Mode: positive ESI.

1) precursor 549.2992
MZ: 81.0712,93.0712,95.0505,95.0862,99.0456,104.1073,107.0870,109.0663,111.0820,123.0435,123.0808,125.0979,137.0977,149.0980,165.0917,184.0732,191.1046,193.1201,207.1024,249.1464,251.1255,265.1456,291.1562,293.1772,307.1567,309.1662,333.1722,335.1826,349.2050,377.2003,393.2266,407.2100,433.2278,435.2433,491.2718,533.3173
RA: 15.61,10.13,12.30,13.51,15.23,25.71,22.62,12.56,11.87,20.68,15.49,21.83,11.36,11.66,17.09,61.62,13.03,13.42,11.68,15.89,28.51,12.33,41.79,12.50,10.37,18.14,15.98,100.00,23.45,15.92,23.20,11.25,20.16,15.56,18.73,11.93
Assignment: By mass alone: 165.0917 C10H13O2+, 123.0808 C8H11O+, 104.1073 C5H14NO+, 95.0862 C7H11+. Often a marker: 104.1073 (choline); isomers are possible. Formula: undetermined. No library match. Retention time: 4.2 min.

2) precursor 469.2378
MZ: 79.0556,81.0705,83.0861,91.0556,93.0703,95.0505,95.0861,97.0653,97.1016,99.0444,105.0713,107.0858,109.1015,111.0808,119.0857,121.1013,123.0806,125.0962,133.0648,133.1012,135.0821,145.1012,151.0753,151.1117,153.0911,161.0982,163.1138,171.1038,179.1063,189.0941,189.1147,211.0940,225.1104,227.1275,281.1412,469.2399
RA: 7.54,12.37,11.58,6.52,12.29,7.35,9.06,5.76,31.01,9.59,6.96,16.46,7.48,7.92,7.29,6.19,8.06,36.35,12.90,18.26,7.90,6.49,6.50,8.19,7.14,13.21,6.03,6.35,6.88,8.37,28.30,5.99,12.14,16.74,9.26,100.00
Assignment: By mass alone: 151.1117 C10H15O+, 145.1012 C11H13+, 133.1012 C10H13+, 125.0962 C8H13O+, 123.0806 C8H11O+, 121.1013 C9H13+, 119.0857 C9H11+, 111.0808 C7H11O+, 109.1015 C8H13+, 107.0858 C8H11+, 99.0444 C5H7O2+, 97.1016 C7H13+, 97.0653 C6H9O+, 95.0861 C7H11+, 93.0703 C7H9+, 83.0861 C6H11+, 81.0705 C6H9+. Formula: undetermined. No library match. Retention time: 4.2 min.

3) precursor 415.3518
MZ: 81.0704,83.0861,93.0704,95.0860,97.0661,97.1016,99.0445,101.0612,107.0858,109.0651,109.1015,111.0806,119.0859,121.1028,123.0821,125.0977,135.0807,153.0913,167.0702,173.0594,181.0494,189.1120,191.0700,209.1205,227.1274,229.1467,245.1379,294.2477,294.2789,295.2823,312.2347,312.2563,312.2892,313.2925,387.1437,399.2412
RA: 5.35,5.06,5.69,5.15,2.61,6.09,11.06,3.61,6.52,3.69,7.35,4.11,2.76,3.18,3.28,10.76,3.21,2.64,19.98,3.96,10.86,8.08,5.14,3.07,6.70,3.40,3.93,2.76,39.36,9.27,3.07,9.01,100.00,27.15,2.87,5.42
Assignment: Ion C23H47N2O4+, likely [M+H]+ of C23H46N2O4; structure open. Retention time: 4.2 min.
Peak assignments: 312.2892 = C19H38NO2+ | 294.2789 = C19H36NO+ | 227.1274 = C12H19O4+ | 189.1120 = C9H17O4+ | 167.0702 = C9H11O3+ | 111.0806 = C7H11O+ | 109.1015 = C8H13+ | 107.0858 = C8H11+ | 99.0445 = C5H7O2+ | 97.1016 = C7H13+ | 95.0860 = C7H11+ | 93.0704 = C7H9+ | 83.0861 = C6H11+ | 81.0704 = C6H9+

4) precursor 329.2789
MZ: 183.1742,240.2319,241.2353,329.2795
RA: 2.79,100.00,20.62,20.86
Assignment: Ion C18H37N2O3+, likely [M+H]+ of C18H36N2O3; structure open. Retention time: 4.3 min.
Candidates for C18H36N2O3 [M+H]+, with the chance of each: 7% [3-(dodecanoylamino)propyl-dimethylazaniumyl]formate, CCCCCCCCCCCC(=O)NCCC[N+](C)(C)C(=O)[O-] | 3% CCCCCCCCCCCC(=O)NCCCNCCC(=O)O (in silico) | 90% other
Peak assignments: 329.2795 = precursor | 240.2319 = C15H30NO+ loss of C3H7NO2

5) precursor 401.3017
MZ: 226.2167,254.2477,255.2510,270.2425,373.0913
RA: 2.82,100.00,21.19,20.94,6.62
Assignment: Tentative formulas, best first: C21H41N2O5+ (score 0.49, explains 70%). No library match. Retention time: 4.4 min.

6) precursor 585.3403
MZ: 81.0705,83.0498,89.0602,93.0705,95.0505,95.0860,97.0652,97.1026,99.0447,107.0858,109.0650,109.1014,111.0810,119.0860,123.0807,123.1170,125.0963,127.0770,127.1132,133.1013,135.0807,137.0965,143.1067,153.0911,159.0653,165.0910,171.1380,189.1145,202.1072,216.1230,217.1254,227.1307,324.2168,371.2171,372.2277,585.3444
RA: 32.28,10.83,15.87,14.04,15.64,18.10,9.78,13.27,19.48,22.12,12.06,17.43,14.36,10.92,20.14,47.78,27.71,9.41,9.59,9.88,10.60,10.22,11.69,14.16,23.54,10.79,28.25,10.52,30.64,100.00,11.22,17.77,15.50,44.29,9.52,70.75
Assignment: By mass alone: 171.1380 C10H19O2+, 143.1067 C8H15O2+, 137.0965 C9H13O+, 135.0807 C9H11O+, 133.1013 C10H13+, 125.0963 C8H13O+, 123.1170 C9H15+, 123.0807 C8H11O+, 119.0860 C9H11+, 111.0810 C7H11O+, 109.1014 C8H13+, 109.0650 C7H9O+, 107.0858 C8H11+, 99.0447 C5H7O2+, 97.0652 C6H9O+, 95.0860 C7H11+, 93.0705 C7H9+, 89.0602 C4H9O2+, 83.0498 C5H7O+, 81.0705 C6H9+. Often a marker: 89.0602 (polyethylene glycol unit); isomers are possible. Formula: undetermined. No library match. Retention time: 4.5 min.

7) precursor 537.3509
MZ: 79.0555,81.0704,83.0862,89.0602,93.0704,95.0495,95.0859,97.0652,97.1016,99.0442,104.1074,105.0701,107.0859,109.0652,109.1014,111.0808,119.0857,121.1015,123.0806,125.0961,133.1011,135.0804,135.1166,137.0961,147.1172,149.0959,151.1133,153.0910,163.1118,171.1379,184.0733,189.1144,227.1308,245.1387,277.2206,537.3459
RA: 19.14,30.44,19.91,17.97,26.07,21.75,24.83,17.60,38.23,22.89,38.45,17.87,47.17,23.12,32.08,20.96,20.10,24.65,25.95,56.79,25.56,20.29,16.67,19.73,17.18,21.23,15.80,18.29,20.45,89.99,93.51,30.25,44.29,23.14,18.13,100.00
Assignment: By mass alone: 163.1118 C11H15O+, 147.1172 C11H15+, 137.0961 C9H13O+, 135.1166 C10H15+, 135.0804 C9H11O+, 133.1011 C10H13+, 125.0961 C8H13O+, 123.0806 C8H11O+, 121.1015 C9H13+, 119.0857 C9H11+, 111.0808 C7H11O+, 109.1014 C8H13+, 109.0652 C7H9O+, 107.0859 C8H11+, 105.0701 C8H9+, 104.1074 C5H14NO+, 99.0442 C5H7O2+, 97.1016 C7H13+, 97.0652 C6H9O+, 95.0859 C7H11+, 95.0495 C6H7O+, 93.0704 C7H9+, 89.0602 C4H9O2+, 83.0862 C6H11+, 81.0704 C6H9+. Often a marker: 104.1074 (choline), 89.0602 (polyethylene glycol unit); isomers are possible. Formula: undetermined. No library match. Retention time: 4.5 min.

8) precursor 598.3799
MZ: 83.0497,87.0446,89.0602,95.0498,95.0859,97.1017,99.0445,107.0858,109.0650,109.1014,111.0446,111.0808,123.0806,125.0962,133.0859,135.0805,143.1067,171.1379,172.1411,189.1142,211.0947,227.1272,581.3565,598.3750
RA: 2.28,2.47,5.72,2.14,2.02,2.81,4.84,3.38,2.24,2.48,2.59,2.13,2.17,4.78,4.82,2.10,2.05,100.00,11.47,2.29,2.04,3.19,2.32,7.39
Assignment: Tentative formulas, best first: C28H56NO12+ (score 0.79, explains 89%). The first would be C28H52O12 as [M+NH4]+. If C28H56NO12+: peaks explained: 171.1379 C10H19O2+, 133.0859 C6H13O3+, 125.0962 C8H13O+, 99.0445 C5H7O2+, 89.0602 C4H9O2+. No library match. Retention time: 4.6 min.

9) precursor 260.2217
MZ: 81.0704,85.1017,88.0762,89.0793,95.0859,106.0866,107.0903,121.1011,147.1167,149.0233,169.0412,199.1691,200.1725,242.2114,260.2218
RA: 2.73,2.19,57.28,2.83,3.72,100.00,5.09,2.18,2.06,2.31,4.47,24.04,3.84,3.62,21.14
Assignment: [M+H]+ of C14H29NO3, probably N,N-bis(2-hydroxyethyl)decanamide, CCCCCCCCCC(=O)N(CCO)CCO. Retention time: 4.6 min.
Candidates for C14H29NO3 [M+H]+, with the chance of each: 77% N,N-bis(2-hydroxyethyl)decanamide, CCCCCCCCCC(=O)N(CCO)CCO | 23% other
Peak assignments: 260.2218 = precursor | 199.1691 = C12H23O2+ loss of C2H7NO | 106.0866 = C4H12NO2+ (*N(CCO)CCO) | 88.0762 = C4H10NO+

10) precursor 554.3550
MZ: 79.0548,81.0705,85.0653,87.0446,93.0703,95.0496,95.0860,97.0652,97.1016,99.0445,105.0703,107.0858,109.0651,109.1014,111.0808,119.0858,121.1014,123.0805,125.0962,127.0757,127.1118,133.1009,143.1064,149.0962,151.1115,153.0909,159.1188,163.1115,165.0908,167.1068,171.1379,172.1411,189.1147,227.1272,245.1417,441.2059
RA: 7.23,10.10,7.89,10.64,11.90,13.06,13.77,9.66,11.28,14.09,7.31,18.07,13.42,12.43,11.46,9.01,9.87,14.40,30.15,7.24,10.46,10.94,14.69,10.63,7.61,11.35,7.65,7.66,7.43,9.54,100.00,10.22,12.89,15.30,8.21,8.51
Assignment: By mass alone: 149.0962 C10H13O+, 133.1009 C10H13+, 127.1118 C8H15O+, 127.0757 C7H11O2+, 125.0962 C8H13O+, 123.0805 C8H11O+, 121.1014 C9H13+, 119.0858 C9H11+, 111.0808 C7H11O+, 109.1014 C8H13+, 109.0651 C7H9O+, 107.0858 C8H11+, 105.0703 C8H9+, 99.0445 C5H7O2+, 97.1016 C7H13+, 97.0652 C6H9O+, 95.0860 C7H11+, 95.0496 C6H7O+, 93.0703 C7H9+, 87.0446 C4H7O2+, 85.0653 C5H9O+, 81.0705 C6H9+, 79.0548 C6H7+. Tentative formulas, best first: C26H52NO11+ (score 0.34, explains 100%). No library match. Retention time: 4.6 min.

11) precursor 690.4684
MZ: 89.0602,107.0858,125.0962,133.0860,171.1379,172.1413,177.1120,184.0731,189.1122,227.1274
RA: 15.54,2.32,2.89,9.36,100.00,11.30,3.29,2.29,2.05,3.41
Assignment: By mass alone: 133.0860 C6H13O3+, 89.0602 C4H9O2+. Often a marker: 89.0602 (polyethylene glycol unit); isomers are possible. Tentative formulas, best first: C36H69NO9P+ (score 0.29, explains 92%). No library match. Retention time: 4.7 min.

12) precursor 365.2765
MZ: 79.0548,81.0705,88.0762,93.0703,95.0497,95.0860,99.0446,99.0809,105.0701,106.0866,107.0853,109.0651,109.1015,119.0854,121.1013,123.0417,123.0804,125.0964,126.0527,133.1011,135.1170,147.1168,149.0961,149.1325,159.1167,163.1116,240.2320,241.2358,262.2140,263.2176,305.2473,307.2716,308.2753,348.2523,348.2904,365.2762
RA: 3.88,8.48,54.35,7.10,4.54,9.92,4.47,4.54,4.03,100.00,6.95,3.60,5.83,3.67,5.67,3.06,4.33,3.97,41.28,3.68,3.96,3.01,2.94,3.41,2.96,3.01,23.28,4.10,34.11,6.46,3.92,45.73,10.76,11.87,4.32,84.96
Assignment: Tentatively Lauramidopropyl betaine, CCCCCCCCCCCC(=O)NCCC[N+](C)(C)CC(=O)[O-] or a related isomer (C19H38N2O3, [M+Na]+). This scan alone may not settle the call. Retention time: 4.7 min.
Candidates for C19H38N2O3 [M+Na]+, with the chance of each: 67% Lauramidopropyl betaine, CCCCCCCCCCCC(=O)NCCC[N+](C)(C)CC(=O)[O-] | 33% other
Peak assignments: 365.2762 = precursor | 348.2523 = C19H35NNaO3+ loss of NH3 | 307.2716 = C17H36N2NaO+ loss of C2H2O2 | 262.2140 = C15H29NNaO+ | 240.2320 = C15H30NO+ | 126.0527 = C4H9NNaO2+ | 123.0804 = C8H11O+ | 121.1013 = C9H13+ | 109.1015 = C8H13+ | 107.0853 = C8H11+ | 106.0866 = C4H12NO2+ | 105.0701 = C8H9+ | 99.0809 = C6H11O+ | 99.0446 = C5H7O2+ | 95.0860 = C7H11+ | 95.0497 = C6H7O+ | 93.0703 = C7H9+ | 88.0762 = C4H10NO+ | 81.0705 = C6H9+

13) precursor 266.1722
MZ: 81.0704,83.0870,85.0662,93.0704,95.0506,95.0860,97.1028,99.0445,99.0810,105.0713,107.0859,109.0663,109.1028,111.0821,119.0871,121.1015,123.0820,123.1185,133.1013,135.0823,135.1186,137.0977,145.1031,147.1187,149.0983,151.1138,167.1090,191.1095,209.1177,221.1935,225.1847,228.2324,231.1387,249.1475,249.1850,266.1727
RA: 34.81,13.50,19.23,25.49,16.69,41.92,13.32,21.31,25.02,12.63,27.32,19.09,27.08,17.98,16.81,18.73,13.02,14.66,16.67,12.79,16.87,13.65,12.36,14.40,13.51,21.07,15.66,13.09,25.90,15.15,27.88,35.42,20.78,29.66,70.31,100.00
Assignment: By mass alone: 99.0810 C6H11O+, 99.0445 C5H7O2+, 95.0860 C7H11+, 81.0704 C6H9+. Formula: undetermined. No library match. Retention time: 4.8 min.

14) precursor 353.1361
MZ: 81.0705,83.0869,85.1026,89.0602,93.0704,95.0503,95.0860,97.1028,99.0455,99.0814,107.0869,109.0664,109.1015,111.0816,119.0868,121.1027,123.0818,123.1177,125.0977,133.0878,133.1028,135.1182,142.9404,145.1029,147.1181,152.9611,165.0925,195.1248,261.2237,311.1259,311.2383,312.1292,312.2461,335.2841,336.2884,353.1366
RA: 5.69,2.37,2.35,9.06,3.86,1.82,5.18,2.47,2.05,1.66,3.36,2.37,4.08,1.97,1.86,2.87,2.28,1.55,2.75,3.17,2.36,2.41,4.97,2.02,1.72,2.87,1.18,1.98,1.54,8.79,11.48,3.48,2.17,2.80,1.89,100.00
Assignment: Ion C19H22NaO5+, likely [M+Na]+ of C19H22O5; structure open. Retention time: 4.8 min.

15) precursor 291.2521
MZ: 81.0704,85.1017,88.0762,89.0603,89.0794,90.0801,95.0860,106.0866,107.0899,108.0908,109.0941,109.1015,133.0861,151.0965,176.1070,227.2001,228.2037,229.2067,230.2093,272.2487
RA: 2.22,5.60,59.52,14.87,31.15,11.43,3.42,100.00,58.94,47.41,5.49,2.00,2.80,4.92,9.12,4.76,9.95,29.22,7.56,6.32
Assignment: Ion formula probably C16H35O4+. This scan alone may not settle the call. Much of the strong signal is not assigned to this ion. Retention time: 4.9 min.

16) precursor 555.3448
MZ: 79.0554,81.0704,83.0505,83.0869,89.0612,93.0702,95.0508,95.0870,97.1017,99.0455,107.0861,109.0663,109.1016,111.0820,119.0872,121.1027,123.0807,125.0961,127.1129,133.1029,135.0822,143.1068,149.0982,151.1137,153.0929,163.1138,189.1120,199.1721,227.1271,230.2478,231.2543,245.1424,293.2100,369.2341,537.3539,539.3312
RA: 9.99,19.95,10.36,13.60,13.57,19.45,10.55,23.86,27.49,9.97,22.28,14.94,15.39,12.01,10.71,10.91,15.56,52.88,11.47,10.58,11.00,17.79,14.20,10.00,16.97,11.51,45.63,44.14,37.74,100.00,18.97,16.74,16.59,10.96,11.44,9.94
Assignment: By mass alone: 143.1068 C8H15O2+, 125.0961 C8H13O+, 123.0807 C8H11O+, 109.1016 C8H13+, 107.0861 C8H11+, 97.1017 C7H13+, 93.0702 C7H9+, 81.0704 C6H9+. Formula: undetermined. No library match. Retention time: 4.9 min.

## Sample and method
Organism or sample type: Homo sapiens
Acquired on: Q Exactive
Preparation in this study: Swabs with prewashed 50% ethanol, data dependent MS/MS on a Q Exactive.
Extract: 50% ethanol swab
Material: skin or object surface swab
Project: MS Group 4 Person 4.1 through 4.4
